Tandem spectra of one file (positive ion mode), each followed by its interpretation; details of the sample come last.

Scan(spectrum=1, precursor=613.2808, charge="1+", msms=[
    (95.085, 10, "C7H11+"),
    (105.070, 10, "C8H9+"),
    (107.085, 10, "C8H11+"),
    (126.022, 64, "C2H8NO3S+"),
    (145.101, 10, "C11H13+"),
    (159.117, 12, "C12H15+"),
    (185.131, 9, "C14H17+"),
    (199.148, 12, "C15H19+"),
    (208.063, 12, "C7H14NO4S+"),
    (209.132, 18),
    (213.163, 11, "C16H21+"),
    (227.142, 15, "C16H19O+"),
    (319.240, 17),
    (337.252, 31),
    (462.266, 100),
    (480.276, 62, "C22H42NO10+"),
    (498.287, 49),
    (516.298, 17, "C26H46NO7S+ (loss of H3NO3S)")
])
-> [M+NH4]+ of C26H45NO10S2; a weak lead is 3-Sulfocholyltaurine, CC(CCC(=O)NCCS(=O)(=O)O)C1CCC2C3C(O)CC4CC(OS(=O)(=O)O)CCC4(C)C3CC(O)C12C or something close to it. Class: Steroids and steroid derivatives. Confidence 0.52. tR 7.1 min.
Chance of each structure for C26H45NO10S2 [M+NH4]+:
  3-Sulfocholyltaurine, CC(CCC(=O)NCCS(=O)(=O)O)C1CCC2C3C(O)CC4CC(OS(=O)(=O)O)CCC4(C)C3CC(O)C12C (26%)
  CC(CCC(=O)NCCS(=O)(=O)O)C1CCC2C3C(OS(=O)(=O)O)CC4CC(O)CCC4(C)C3CC(O)C12C (16%)
  not listed (58%)

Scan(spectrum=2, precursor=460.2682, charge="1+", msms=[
    (68.939, 4),
    (69.033, 7, "C4H5O+"),
    (72.884, 3),
    (95.085, 4, "C7H11+"),
    (107.085, 13, "C8H11+"),
    (119.085, 100, "C9H11+"),
    (132.001, 4),
    (135.080, 20, "C9H11O+"),
    (149.096, 8, "C10H13O+"),
    (281.141, 5),
    (368.371, 5)
])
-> Best ion formula, uncertain: C26H38NO6+. A better scan would help confirm this. Confidence 0.67. tR 7.1 min.

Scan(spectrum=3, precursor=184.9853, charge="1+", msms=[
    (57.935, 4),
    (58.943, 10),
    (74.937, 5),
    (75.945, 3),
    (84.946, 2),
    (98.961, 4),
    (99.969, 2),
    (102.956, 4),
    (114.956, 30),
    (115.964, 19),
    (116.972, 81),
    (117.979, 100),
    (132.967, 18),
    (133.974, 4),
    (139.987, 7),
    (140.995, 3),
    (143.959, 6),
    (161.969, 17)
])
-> Likely inorganic or metal-containing ion. Confidence 0.80. tR 7.1 min.

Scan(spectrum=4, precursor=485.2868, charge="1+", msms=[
    (55.054, 4, "C4H7+"),
    (57.033, 6, "C3H5O+"),
    (57.070, 23, "C4H9+"),
    (69.070, 6, "C5H9+"),
    (71.085, 17, "C5H11+"),
    (81.070, 7, "C6H9+"),
    (83.085, 5, "C6H11+"),
    (85.101, 11, "C6H13+"),
    (95.085, 10, "C7H11+"),
    (97.101, 4, "C7H13+"),
    (98.984, 19, "H4O4P+"),
    (109.101, 6, "C8H13+"),
    (126.022, 3),
    (151.075, 9, "C9H11O2+"),
    (155.010, 16, "C3H8O5P+"),
    (191.105, 3),
    (313.272, 100, "C19H37O3+"),
    (449.262, 3)
])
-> Tentatively the lipid LPG 16:0 (C22H45O9P, [M+H]+). A better scan would help confirm this. Confidence 0.54. tR 7.1 min.

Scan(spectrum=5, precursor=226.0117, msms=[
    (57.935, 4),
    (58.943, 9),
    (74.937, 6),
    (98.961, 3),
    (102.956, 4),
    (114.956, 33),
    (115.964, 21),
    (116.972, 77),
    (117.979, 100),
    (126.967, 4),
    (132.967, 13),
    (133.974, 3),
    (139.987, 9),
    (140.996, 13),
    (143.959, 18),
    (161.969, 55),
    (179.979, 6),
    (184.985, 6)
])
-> Likely inorganic or metal-containing ion. Confidence 0.80. tR 7.1 min.

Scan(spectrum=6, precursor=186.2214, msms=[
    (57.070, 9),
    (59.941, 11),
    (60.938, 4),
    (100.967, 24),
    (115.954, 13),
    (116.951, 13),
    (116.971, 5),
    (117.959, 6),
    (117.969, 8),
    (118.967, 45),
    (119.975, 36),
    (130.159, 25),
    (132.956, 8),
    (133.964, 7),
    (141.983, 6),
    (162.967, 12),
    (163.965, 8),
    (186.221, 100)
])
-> Ion formula C12H28N+; adduct and structure open. Much of the strong signal is not assigned to this ion. tR 7.1 min.

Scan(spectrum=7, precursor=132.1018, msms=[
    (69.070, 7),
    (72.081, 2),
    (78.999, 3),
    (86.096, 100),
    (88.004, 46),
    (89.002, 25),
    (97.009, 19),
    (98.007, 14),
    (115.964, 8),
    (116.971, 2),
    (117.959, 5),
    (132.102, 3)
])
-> C6H14NO2+; most likely C6H13NO2 as [M+H]+. No structure assigned. Much of the strong signal is not assigned to this ion. tR 7.1 min.

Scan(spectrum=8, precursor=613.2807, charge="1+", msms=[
    (81.070, 12, "C6H9+"),
    (105.070, 11, "C8H9+"),
    (107.085, 11, "C8H11+"),
    (119.085, 13, "C9H11+"),
    (126.022, 67, "C2H8NO3S+"),
    (157.101, 12, "C12H13+"),
    (159.116, 11, "C12H15+"),
    (199.148, 12, "C15H19+"),
    (208.063, 11, "C7H14NO4S+"),
    (209.132, 22),
    (227.143, 14, "C16H19O+"),
    (227.179, 10, "C17H23+"),
    (319.241, 25),
    (337.251, 33),
    (462.266, 100),
    (480.276, 58, "C22H42NO10+"),
    (498.286, 44),
    (516.299, 22, "C26H46NO7S+ (loss of H3NO3S)")
])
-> [M+NH4]+ of C26H45NO10S2; a weak lead is 3-Sulfocholyltaurine, CC(CCC(=O)NCCS(=O)(=O)O)C1CCC2C3C(O)CC4CC(OS(=O)(=O)O)CCC4(C)C3CC(O)C12C or something close to it. Class: Steroids and steroid derivatives. Confidence 0.52. tR 7.1 min.
Chance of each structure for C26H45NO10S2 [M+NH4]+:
  3-Sulfocholyltaurine, CC(CCC(=O)NCCS(=O)(=O)O)C1CCC2C3C(O)CC4CC(OS(=O)(=O)O)CCC4(C)C3CC(O)C12C (26%)
  CC(CCC(=O)NCCS(=O)(=O)O)C1CCC2C3C(OS(=O)(=O)O)CC4CC(O)CCC4(C)C3CC(O)C12C (16%)
  not listed (58%)

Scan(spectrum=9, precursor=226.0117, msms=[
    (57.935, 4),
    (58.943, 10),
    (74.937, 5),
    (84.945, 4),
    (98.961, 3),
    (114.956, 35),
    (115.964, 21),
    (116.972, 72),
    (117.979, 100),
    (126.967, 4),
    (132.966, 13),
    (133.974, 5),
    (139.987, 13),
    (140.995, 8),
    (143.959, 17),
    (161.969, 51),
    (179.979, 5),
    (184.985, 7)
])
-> Likely inorganic or metal-containing ion. Confidence 0.80. tR 7.1 min.

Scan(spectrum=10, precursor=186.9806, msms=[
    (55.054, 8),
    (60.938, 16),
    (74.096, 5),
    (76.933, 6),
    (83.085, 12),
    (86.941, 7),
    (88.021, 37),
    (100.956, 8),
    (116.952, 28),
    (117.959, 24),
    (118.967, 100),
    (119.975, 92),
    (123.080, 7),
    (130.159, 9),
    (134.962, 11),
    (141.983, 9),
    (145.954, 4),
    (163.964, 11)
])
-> Likely inorganic or metal-containing ion. Confidence 0.80. tR 7.2 min.

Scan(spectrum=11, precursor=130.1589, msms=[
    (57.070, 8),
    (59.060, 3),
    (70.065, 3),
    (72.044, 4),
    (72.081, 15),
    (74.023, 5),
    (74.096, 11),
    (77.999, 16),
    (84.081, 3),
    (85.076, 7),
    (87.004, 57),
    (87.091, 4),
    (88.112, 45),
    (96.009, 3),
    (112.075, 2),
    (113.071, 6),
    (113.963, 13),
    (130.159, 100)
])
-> Ion formula C8H20N+; adduct and structure open. May be an in-source fragment. tR 7.2 min.

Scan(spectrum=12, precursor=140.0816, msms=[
    (55.029, 7, "C2H3N2+ (loss of C4H7NO)"),
    (57.045, 8, "C2H5N2+ (loss of C4H5NO)"),
    (57.935, 22),
    (58.029, 34, "C2H4NO+ (loss of C4H6N2)"),
    (58.065, 28, "C3H8N+ (loss of C3H2N2O)"),
    (70.065, 9, "C4H8N+ (loss of C2H2N2O)"),
    (71.060, 8, "C3H7N2+ (loss of C3H3NO)"),
    (83.060, 13, "C4H7N2+ (loss of C2H3NO)"),
    (97.076, 5, "C5H9N2+ (loss of HNCO)"),
    (98.071, 98, "C4H8N3+ (loss of C2H2O)"),
    (99.055, 24, "C4H7N2O+ (loss of C2H3N)"),
    (116.971, 100),
    (122.071, 40, "C6H8N3+ (loss of H2O)"),
    (140.081, 25, "C6H10N3O+ precursor")
])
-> C6H10N3O+; most likely C6H9N3O as [M+H]+. No structure assigned. Confidence 0.82. tR 7.2 min.

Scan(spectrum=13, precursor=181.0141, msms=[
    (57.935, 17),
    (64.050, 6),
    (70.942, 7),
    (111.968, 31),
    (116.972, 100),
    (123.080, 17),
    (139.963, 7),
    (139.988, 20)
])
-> Likely inorganic or metal-containing ion. Confidence 0.80. tR 7.2 min.

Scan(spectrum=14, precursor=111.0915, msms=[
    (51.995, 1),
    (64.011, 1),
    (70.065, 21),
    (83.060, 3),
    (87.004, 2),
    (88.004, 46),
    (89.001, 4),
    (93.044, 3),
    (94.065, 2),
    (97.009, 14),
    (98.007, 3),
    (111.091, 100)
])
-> Best ion formula, uncertain: C6H11N2+. A better scan would help confirm this. tR 7.2 min.

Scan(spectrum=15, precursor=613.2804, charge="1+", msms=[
    (81.069, 16, "C6H9+"),
    (105.069, 14, "C8H9+"),
    (107.085, 15, "C8H11+"),
    (126.022, 83, "C2H8NO3S+"),
    (145.101, 18, "C11H13+"),
    (157.101, 14, "C12H13+"),
    (159.116, 16, "C12H15+"),
    (171.117, 16, "C13H15+"),
    (199.147, 15, "C15H19+"),
    (208.064, 15, "C7H14NO4S+"),
    (209.131, 28),
    (227.143, 19, "C16H19O+"),
    (319.242, 20),
    (337.251, 36),
    (462.266, 100),
    (480.276, 66),
    (498.286, 41),
    (516.300, 20, "C26H46NO7S+ (loss of H3NO3S)")
])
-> [M+NH4]+ of C26H45NO10S2; a weak lead is 3-Sulfocholyltaurine, CC(CCC(=O)NCCS(=O)(=O)O)C1CCC2C3C(O)CC4CC(OS(=O)(=O)O)CCC4(C)C3CC(O)C12C or something close to it. Class: Steroids and steroid derivatives. Confidence 0.52. tR 7.2 min.
Chance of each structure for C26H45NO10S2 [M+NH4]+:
  3-Sulfocholyltaurine, CC(CCC(=O)NCCS(=O)(=O)O)C1CCC2C3C(O)CC4CC(OS(=O)(=O)O)CCC4(C)C3CC(O)C12C (26%)
  CC(CCC(=O)NCCS(=O)(=O)O)C1CCC2C3C(OS(=O)(=O)O)CC4CC(O)CCC4(C)C3CC(O)C12C (16%)
  not listed (58%)

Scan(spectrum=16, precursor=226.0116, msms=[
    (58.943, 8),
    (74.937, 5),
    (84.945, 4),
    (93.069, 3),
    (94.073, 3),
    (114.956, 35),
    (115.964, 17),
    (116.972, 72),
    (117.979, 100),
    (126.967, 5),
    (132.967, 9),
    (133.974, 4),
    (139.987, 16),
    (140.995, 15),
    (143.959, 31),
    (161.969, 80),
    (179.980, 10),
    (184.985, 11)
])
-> Likely inorganic or metal-containing ion. Confidence 0.80. tR 7.2 min.

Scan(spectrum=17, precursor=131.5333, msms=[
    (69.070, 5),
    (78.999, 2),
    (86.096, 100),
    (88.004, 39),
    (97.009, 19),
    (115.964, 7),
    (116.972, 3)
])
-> Unassigned. tR 7.2 min.

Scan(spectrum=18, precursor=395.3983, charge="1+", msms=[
    (57.070, 3),
    (58.065, 56, "C3H8N+"),
    (81.070, 13, "C6H9+"),
    (84.081, 100, "C5H10N+"),
    (95.085, 4, "C7H11+"),
    (123.116, 33, "C9H15+"),
    (222.104, 2),
    (256.262, 6, "C16H34NO+"),
    (322.310, 5, "C21H40NO+ (loss of C4H11N)"),
    (378.371, 6, "C25H48NO+ (loss of NH3)"),
    (395.398, 82, "C25H51N2O+ precursor")
])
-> [M+H]+ of C25H50N2O; probably N-(2,2,6,6-tetramethylpiperidin-4-yl)hexadecanamide, CCCCCCCCCCCCCCCC(=O)NC1CC(C)(C)NC(C)(C)C1 or a near isomer. Class: Fatty Acyls. Confidence 0.71. tR 7.2 min.
Chance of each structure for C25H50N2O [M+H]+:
  N-(2,2,6,6-tetramethylpiperidin-4-yl)hexadecanamide, CCCCCCCCCCCCCCCC(=O)NC1CC(C)(C)NC(C)(C)C1 (71%)
  not listed (29%)

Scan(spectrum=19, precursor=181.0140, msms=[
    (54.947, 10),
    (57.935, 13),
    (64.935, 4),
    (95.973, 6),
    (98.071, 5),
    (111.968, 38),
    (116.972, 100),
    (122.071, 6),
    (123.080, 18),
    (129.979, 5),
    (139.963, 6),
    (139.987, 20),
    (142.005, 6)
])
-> Likely inorganic or metal-containing ion. Confidence 0.80. tR 7.2 min.

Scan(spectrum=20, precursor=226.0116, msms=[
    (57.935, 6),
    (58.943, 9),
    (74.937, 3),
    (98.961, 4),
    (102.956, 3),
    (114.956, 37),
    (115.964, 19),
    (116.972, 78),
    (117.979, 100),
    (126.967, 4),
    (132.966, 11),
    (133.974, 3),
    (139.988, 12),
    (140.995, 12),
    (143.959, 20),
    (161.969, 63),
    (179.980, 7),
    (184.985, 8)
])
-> Likely inorganic or metal-containing ion. Confidence 0.80. tR 7.3 min.

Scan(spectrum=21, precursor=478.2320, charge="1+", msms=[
    (55.054, 16, "C4H7+"),
    (67.054, 26, "C5H7+"),
    (69.070, 12, "C5H9+"),
    (81.070, 26, "C6H9+"),
    (87.933, 7),
    (93.070, 9, "C7H9+"),
    (95.085, 38, "C7H11+"),
    (97.101, 8, "C7H13+"),
    (109.101, 14, "C8H13+"),
    (110.127, 7),
    (133.101, 9, "C10H13+"),
    (149.096, 30, "C10H13O+"),
    (153.164, 6, "C11H21+"),
    (165.090, 14, "C10H13O2+"),
    (337.272, 92),
    (417.180, 8, "C17H29N4O6S+ (loss of C2H7NO)"),
    (435.190, 45, "C17H31N4O7S+ (loss of C2H5N)"),
    (478.231, 100, "C19H36N5O7S+ precursor")
])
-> Best ion formula, uncertain: C19H36N5O7S+. The call may need more than this one scan. Confidence 0.54. tR 7.3 min.

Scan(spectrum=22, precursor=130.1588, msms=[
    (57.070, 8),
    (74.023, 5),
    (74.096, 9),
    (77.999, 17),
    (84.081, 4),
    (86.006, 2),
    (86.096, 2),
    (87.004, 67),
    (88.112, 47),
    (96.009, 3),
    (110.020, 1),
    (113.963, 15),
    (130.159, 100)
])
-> Ion formula C8H20N+; adduct and structure open. May be an in-source fragment. tR 7.3 min.

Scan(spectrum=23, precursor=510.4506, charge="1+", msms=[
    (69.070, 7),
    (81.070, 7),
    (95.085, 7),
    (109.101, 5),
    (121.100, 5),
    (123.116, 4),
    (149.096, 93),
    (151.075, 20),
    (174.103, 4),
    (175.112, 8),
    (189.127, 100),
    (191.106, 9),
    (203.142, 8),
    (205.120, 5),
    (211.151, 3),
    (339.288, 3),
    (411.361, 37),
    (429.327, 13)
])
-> Ranked ion formulas (unconfirmed): C31H60NO4+ (89% of fragment height). If C31H60NO4+: fragment formulas: 411.361 C29H47O+, 203.142 C14H19O+, 191.106 C12H15O2+, 189.127 C13H17O+, 175.112 C12H15O+, 151.075 C9H11O2+, 149.096 C10H13O+, 121.100 C9H13+, 109.101 C8H13+, 95.085 C7H11+, 81.070 C6H9+, 69.070 C5H9+. tR 7.3 min.

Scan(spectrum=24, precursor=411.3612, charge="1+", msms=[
    (55.054, 3),
    (57.070, 3),
    (67.054, 3),
    (69.070, 5, "C5H9+"),
    (81.070, 5, "C6H9+"),
    (83.085, 5, "C6H11+"),
    (93.069, 6, "C7H9+"),
    (95.085, 4, "C7H11+"),
    (109.101, 4),
    (121.101, 6, "C9H13+"),
    (149.096, 100, "C10H13O+"),
    (161.131, 3),
    (174.103, 11, "C12H14O+•"),
    (175.111, 21, "C12H15O+"),
    (189.127, 94, "C13H17O+"),
    (201.126, 3),
    (203.142, 7, "C14H19O+"),
    (411.361, 17, "C29H47O+ precursor")
])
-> [M+H]+ of C29H46O; a weak lead is CC(C)=CCCC(C)CCCC(C)=CCCC1(C)CCc2cc(C)c(C)c(C)c2O1 or something close to it. Class: Prenol lipids. Confidence 0.51. tR 7.3 min.
Chance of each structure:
  CC(C)=CCCC(C)CCCC(C)=CCCC1(C)CCc2cc(C)c(C)c(C)c2O1 as [M+H]+ (9%)
  CC(C)=CCCC(C)CCCC(C)CCCC1(C)CCc2c(C)c(O)c(C)c(C)c2O1 as [M+H-H2O]+ (6%)
  CC(C)=CCCC(C)CCCC(C)=CCCC1(C)CCc2c(C)cc(C)c(C)c2O1 as [M+H]+ (in silico) (3%)
  not listed (82%)

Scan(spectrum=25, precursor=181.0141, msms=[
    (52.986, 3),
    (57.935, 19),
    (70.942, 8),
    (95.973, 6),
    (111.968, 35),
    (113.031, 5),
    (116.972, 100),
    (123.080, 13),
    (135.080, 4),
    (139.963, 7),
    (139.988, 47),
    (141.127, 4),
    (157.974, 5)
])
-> Likely inorganic or metal-containing ion. Confidence 0.80. tR 7.3 min.

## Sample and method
Organism: Mus musculus
Instrument: Q Exactive
Project: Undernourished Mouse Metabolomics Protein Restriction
